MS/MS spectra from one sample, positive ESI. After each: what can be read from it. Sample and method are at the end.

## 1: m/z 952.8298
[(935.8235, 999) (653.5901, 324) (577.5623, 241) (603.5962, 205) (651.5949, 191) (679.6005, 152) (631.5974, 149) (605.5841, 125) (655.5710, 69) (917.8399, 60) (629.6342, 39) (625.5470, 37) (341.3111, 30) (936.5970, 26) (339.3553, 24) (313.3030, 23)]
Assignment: Ion formula probably C61H110NO6+. This scan alone may not settle the call. Retention time: 1671 s.

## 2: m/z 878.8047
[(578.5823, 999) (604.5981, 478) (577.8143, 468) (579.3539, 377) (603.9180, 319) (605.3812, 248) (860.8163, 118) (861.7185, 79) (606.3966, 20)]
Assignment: Ion formula probably C55H106NO6+. The selected precursor is its M+2 isotope peak. Retention time: 1679 s.

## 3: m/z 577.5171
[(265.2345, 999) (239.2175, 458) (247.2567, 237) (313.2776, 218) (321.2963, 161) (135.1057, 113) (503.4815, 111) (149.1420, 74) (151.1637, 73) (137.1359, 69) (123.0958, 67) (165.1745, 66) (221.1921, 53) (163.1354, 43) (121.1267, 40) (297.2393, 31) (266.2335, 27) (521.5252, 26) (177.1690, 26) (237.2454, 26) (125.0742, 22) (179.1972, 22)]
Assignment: Ion formula probably C37H69O4+. This scan alone may not settle the call. Retention time: 1680 s.

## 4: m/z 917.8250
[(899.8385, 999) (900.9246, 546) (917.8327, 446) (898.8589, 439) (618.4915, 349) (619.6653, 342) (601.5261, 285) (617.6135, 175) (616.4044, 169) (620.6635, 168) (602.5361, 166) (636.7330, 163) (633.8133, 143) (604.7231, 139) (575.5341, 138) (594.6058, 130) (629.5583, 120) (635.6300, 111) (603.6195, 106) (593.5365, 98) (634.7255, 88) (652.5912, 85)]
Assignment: Ion formula probably C57H109N2O6+. This scan alone may not settle the call. Retention time: 1681 s.

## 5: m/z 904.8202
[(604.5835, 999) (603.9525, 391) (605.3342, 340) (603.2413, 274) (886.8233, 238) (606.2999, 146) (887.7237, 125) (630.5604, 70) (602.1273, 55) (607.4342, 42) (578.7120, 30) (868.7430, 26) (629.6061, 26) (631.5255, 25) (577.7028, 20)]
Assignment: Ion formula probably C57H108NO6+. The selected precursor is its M+2 isotope peak. Retention time: 1681 s.

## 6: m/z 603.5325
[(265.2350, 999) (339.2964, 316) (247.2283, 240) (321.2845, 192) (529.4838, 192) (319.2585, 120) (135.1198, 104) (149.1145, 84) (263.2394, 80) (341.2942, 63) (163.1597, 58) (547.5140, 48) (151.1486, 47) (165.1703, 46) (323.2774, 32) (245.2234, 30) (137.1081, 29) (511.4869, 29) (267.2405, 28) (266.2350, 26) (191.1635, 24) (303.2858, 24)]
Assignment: Ion formula probably C39H71O4+. This scan alone may not settle the call. Some main peaks are unassigned, so the spectrum may be mixed. Retention time: 1683 s.

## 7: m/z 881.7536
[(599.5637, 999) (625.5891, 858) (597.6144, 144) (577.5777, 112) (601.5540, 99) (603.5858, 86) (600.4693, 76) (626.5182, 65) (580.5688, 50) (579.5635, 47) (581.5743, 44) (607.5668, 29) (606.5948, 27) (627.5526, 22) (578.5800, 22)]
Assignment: The ion is C55H102NaO6+. This scan alone may not settle the call. Retention time: 1684 s.

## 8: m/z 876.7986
[(577.5204, 999) [C37H69O4+] (603.4963, 695) (579.4626, 143) [C35H63O6+] (575.6401, 134) (859.7440, 126) (605.4927, 27) (578.2335, 26)]
Assignment: Ion formula probably C55H106NO6+. Retention time: 1685 s.

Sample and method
Sample origin: Homo sapiens
Preparation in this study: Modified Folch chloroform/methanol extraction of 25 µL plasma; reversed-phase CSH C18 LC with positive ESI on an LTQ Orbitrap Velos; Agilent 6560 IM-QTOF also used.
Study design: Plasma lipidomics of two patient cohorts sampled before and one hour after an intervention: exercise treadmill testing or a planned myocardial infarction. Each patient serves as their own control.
Material: plasma
Extract: modified Folch chloroform/methanol
Method: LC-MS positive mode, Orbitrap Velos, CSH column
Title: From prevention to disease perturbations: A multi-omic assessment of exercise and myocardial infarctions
